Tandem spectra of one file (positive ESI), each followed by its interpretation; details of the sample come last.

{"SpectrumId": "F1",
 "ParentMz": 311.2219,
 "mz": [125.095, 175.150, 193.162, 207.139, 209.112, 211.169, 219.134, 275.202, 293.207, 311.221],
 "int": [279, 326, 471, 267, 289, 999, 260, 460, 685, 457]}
Likely formula C18H30O4 ([M+H]+, ion C18H31O4+). Observed at 225 s.

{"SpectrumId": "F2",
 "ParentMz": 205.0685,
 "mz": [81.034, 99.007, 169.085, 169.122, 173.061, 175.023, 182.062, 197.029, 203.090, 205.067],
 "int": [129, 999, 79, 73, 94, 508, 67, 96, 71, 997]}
Best ion formula, uncertain: C6H14NaO6+. Another ion of the same compound would help confirm this. Observed at 225 s.
Assigned peaks: 81.034: C5H5O+; 99.007: C4H3O3+; 205.067: C6H14NaO6+ (precursor)

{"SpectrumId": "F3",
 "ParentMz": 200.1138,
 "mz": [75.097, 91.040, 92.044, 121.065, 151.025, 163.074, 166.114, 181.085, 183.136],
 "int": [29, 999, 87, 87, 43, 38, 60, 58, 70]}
Composition C6H18NO6+; not identified further. A better scan would help confirm this. Observed at 225 s.

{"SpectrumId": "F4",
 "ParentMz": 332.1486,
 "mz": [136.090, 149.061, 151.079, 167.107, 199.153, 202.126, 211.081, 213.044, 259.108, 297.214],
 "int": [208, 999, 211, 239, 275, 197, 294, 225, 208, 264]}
Likely formula C18H21NO5 ([M+H]+, ion C18H22NO5+). Much of the strong signal is not assigned to this ion. Observed at 215 s.

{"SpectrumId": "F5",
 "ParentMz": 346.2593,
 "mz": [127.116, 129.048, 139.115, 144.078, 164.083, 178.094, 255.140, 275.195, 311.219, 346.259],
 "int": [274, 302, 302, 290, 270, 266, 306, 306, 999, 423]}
Best ion formula, uncertain: C18H36NO5+. A better scan would help confirm this. Much of the strong signal is not assigned to this ion. Observed at 224 s.

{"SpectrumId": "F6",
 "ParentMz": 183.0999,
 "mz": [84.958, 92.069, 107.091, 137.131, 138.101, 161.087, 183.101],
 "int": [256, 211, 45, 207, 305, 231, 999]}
Best ion formula, uncertain: C10H15O3+. A better scan would help confirm this. Observed at 215 s.

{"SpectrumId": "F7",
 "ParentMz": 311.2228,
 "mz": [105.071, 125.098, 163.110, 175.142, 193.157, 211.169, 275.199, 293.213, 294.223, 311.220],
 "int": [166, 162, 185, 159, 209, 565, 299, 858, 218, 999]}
Best ion formula, uncertain: C18H31O4+. Observed at 226 s.

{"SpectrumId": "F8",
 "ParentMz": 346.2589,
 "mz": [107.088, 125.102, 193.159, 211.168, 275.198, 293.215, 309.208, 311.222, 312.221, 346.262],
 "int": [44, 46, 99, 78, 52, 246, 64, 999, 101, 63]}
Composition C18H36NO5+; not identified further. A better scan would help confirm this. Observed at 230 s.
Assigned peaks: 211.168: C13H23O2+; 311.222: C18H31O4+ loss of H2O + NH3; 346.262: C18H36NO5+ (precursor)

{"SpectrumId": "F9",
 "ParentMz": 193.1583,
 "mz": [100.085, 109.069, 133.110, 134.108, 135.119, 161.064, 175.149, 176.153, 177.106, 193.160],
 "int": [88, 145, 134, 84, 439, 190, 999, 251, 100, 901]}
Composition C13H21O+; not identified further. A better scan would help confirm this. Observed at 234 s.

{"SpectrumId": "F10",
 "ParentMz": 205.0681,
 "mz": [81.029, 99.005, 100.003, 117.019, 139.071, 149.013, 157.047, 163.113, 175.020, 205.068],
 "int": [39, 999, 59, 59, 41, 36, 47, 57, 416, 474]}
Best ion formula, uncertain: C6H14NaO6+. Another ion of the same compound would help confirm this. Observed at 223 s.
Assigned peaks: 99.005: C2H4NaO3+; 117.019: C4H5O4+ loss of C2H9NaO2; 157.047: C5H10NaO4+ loss of CH4O2; 175.020: C4H8NaO6+ loss of C2H6; 205.068: C6H14NaO6+ (precursor)

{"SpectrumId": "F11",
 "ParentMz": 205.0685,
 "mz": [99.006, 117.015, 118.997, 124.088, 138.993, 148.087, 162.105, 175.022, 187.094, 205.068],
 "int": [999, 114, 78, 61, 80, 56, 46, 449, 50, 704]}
Ranked ion formulas (unconfirmed): C6H14NaO6+ (score 0.15, explains 59%). Observed at 228 s.

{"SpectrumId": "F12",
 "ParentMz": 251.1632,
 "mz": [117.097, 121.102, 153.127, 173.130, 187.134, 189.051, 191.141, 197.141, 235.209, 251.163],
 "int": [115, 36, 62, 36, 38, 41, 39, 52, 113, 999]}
Best ion formula, uncertain: C15H23O3+. A better scan would help confirm this. Observed at 232 s.

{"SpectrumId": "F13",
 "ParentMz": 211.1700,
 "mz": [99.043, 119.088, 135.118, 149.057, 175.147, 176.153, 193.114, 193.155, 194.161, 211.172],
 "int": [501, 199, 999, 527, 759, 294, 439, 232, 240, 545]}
Unknown. Observed at 232 s.

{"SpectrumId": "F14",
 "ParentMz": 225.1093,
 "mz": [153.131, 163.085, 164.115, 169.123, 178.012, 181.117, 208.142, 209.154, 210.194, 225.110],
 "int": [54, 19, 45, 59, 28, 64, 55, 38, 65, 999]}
Best ion formula, uncertain: C10H18NaO4+. A better scan would help confirm this. Observed at 234 s.

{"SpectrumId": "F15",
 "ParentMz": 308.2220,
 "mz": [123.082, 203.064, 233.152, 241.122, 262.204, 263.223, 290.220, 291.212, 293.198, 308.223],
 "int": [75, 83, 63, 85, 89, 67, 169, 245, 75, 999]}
Composition C18H30NO3+; not identified further. A better scan would help confirm this. Observed at 231 s.

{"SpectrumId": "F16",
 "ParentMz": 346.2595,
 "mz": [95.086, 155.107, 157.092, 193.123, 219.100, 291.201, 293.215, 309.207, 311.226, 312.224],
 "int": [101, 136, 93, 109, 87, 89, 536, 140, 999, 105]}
Composition C18H36NO5+; not identified further. A better scan would help confirm this. Observed at 227 s.

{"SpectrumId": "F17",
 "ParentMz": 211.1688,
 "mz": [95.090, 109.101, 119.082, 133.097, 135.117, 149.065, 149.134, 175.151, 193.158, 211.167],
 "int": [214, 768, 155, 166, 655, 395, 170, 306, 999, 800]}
Likely formula C13H22O2 ([M+H]+, ion C13H23O2+). A better scan would help confirm this. Observed at 216 s.
Assigned peaks: 109.101: C8H13+; 135.117: C10H15+ loss of C3H8O2; 193.158: C13H21O+ loss of H2O; 211.167: C13H23O2+ (precursor)

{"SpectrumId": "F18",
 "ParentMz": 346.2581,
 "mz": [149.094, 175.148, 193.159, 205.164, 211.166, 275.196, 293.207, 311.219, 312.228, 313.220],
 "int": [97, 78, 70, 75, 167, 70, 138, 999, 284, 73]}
Composition C18H36NO5+; not identified further. A better scan would help confirm this. Observed at 228 s.
Assigned peaks: 175.148: C13H19+; 311.219: C18H31O4+ loss of H2O + NH3

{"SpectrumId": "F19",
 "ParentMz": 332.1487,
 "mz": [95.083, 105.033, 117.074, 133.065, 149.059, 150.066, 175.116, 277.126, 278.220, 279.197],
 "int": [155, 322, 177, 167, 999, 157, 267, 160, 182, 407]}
Best ion formula, uncertain: C18H22NO5+. Much of the strong signal is not assigned to this ion. Observed at 222 s.

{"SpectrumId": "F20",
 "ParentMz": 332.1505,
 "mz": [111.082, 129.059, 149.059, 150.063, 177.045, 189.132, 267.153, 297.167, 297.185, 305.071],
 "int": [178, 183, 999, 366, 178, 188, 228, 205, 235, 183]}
Best ion formula, uncertain: C18H22NO5+. A better scan would help confirm this. Much of the strong signal is not assigned to this ion. Observed at 218 s.

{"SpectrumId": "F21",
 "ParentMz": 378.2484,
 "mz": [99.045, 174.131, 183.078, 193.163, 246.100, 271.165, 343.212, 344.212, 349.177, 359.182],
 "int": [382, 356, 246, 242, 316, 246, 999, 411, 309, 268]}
Precursor loses H2O + NH3 to 343.212. Low-mass fragments fit 99.045 C5H7O2+. Observed at 217 s.

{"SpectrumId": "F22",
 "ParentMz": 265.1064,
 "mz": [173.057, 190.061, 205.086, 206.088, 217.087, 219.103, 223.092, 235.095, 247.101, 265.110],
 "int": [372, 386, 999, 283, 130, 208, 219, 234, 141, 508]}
Precursor loses CH2O to 235.095, C2H4O2 to 205.086. Observed at 216 s.

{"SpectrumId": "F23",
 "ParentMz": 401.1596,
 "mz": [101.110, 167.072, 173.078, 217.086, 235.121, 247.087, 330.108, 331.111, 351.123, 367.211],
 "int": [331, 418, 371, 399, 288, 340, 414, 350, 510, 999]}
Composition C22H25O7+; not identified further. A better scan would help confirm this. Much of the strong signal is not assigned to this ion. Observed at 220 s.

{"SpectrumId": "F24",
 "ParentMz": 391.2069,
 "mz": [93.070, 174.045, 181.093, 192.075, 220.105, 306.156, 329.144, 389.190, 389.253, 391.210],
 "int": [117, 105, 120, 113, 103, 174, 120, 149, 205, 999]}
Best ion formula, uncertain: C20H32NaO6+. A better scan would help confirm this. Observed at 219 s.

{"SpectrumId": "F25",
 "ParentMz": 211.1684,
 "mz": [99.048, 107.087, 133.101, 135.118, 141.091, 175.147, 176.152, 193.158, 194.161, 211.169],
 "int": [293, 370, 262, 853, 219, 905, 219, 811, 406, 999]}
Likely formula C13H22O2 ([M+H]+, ion C13H23O2+). Observed at 235 s.
Assigned peaks: 133.101: C10H13+ loss of C3H10O2; 135.118: C10H15+ loss of C3H8O2; 141.091: C8H13O2+ loss of C5H10; 175.147: C13H19+ loss of 2 H2O; 193.158: C13H21O+ loss of H2O; 211.169: C13H23O2+ (precursor)

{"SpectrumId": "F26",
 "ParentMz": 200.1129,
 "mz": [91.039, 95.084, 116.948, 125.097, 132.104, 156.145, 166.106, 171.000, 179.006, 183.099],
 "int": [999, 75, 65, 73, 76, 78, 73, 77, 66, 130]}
Likely formula C6H14O6 ([M+NH4]+, ion C6H18NO6+). A better scan would help confirm this. Observed at 224 s.
Assigned peaks: 91.039: C3H7O3+

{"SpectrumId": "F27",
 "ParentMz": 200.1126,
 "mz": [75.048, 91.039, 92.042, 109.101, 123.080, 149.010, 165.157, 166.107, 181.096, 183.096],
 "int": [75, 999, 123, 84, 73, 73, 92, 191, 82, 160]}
Likely formula C6H14O6 ([M+NH4]+, ion C6H18NO6+). A better scan would help confirm this. Observed at 219 s.
Assigned peaks: 91.039: C3H7O3+
Possible structures for C6H14O6 [M+NH4]+ (probability): 2-hydroperoxy-2-(2-hydroperoxypropan-2-ylperoxy)propane, CC(C)(OO)OOC(C)(C)OO (13%); 1-hydroperoxy-1-(1-hydroperoxypropylperoxy)propane, CCC(OO)OOC(CC)OO (6%); dimethoxymethylperoxy(dimethoxy)methane, COC(OC)OOC(OC)OC (5%); not listed (76%)

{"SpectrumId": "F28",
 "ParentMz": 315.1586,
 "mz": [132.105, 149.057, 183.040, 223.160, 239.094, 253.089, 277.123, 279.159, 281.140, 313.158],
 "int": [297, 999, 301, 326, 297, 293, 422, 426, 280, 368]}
Best ion formula, uncertain: C19H23O4+. Much of the strong signal is not assigned to this ion. Observed at 223 s.

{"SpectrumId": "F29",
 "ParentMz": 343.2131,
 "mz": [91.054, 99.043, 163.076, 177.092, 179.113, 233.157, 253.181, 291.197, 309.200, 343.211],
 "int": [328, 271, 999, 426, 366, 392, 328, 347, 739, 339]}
Low-mass fragments fit 91.054 C7H7+. Observed at 218 s.

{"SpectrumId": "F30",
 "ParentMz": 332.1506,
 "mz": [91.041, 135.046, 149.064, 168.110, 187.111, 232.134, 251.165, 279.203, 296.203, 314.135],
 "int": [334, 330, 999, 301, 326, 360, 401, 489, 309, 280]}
Best ion formula, uncertain: C18H22NO5+. A better scan would help confirm this. Much of the strong signal is not assigned to this ion. Observed at 214 s.

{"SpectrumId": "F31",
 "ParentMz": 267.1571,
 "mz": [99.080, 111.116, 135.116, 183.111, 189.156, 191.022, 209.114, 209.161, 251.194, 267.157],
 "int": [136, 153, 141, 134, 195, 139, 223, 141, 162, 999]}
Composition C15H23O4+; not identified further. A better scan would help confirm this. Observed at 224 s.

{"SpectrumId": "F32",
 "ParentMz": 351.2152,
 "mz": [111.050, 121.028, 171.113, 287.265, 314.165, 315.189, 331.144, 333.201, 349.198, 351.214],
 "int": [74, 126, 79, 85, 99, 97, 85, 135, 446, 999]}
Best ion formula, uncertain: C20H31O5+. Observed at 217 s.

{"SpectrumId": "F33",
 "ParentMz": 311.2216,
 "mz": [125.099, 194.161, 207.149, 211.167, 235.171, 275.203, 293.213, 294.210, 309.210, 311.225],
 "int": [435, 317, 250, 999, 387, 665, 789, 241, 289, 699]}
No annotation. Observed at 228 s.

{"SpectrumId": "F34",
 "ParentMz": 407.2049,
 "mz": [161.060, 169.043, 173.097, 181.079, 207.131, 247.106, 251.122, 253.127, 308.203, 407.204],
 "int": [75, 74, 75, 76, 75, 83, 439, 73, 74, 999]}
Not annotated. Observed at 221 s.

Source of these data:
Sample origin: Homo sapiens
MS platform: maXis
Preparation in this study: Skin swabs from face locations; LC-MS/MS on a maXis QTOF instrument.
Material: facial skin swab
Time: day 1, 24 hours after first use
Treatment: Colgate facial cleanser
Data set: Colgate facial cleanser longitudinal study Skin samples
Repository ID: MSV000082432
